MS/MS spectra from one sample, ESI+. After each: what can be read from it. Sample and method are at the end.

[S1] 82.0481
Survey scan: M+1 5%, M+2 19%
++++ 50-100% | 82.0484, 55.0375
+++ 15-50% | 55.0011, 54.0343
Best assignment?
Ion formula C4H5N2+; adduct and structure open. The selected precursor is its M+1 isotope peak. Eluted at 103 s. Energy setting: 53.

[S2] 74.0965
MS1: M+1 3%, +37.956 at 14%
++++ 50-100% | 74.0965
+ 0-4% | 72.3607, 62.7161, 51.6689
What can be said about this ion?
Ion formula C4H12N+; adduct and structure open. This scan alone may not settle the call. Eluted at 100 s. Energy setting: 53.

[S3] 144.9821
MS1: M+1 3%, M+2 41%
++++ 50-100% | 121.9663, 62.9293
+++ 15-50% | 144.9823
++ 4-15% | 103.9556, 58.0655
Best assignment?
Likely inorganic or metal-containing ion. Estimated probability 0.80. Eluted at 96 s. Energy setting: 53.

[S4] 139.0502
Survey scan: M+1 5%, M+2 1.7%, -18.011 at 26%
++++ 50-100% | 121.0398 [C6H5N2O+ (loss of H2O)]
+++ 15-50% | 93.0449 [C5H5N2+ (loss of CH2O2)]
++ 4-15% | 139.0507 [C6H7N2O2+ (precursor)], 66.0341 [C4H4N+ (loss of C2H3NO2)]
+ 0-4% | 98.0604, 92.1103
Which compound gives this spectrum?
Likely Urocanic acid, O=C(O)C=Cc1cnc[nH]1 or a close isomer (C6H6N2O2, [M+H]+). Likely class: Azoles. Estimated probability 0.73. Eluted at 102 s. Energy setting: 53.
Candidates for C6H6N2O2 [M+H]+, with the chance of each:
  Urocanic acid, O=C(O)C=Cc1cnc[nH]1: 0.39
  something else: 0.61

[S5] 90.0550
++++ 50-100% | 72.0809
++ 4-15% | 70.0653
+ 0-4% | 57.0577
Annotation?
Ion formula C3H8NO2+; adduct and structure open. May be an in-source fragment. Much of the strong signal is not assigned to this ion. The spectrum may be mixed. Eluted at 99 s. Energy setting: 53.

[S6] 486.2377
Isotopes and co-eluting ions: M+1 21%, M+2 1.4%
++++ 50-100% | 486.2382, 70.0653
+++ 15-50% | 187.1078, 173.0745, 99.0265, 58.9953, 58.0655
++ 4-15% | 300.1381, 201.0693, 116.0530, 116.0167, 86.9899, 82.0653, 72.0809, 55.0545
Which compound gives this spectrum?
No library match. Formula: undetermined. Eluted at 106 s. Energy setting: 53.

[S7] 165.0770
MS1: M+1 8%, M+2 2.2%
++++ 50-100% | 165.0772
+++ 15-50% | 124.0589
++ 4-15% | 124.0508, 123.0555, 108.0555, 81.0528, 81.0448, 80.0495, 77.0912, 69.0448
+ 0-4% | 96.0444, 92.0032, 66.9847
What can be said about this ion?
Ion formula C7H9N4O+; adduct and structure open. This scan alone may not settle the call. Eluted at 106 s. Energy setting: 53.

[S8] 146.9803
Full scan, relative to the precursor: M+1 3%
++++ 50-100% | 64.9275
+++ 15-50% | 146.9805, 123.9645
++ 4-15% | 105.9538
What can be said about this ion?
Likely inorganic or metal-containing ion. Estimated probability 0.80. Eluted at 100 s. Energy setting: 53.

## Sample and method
MS platform: Thermo Q Exactive Orbitrap
Run type: pooled QC
Sample: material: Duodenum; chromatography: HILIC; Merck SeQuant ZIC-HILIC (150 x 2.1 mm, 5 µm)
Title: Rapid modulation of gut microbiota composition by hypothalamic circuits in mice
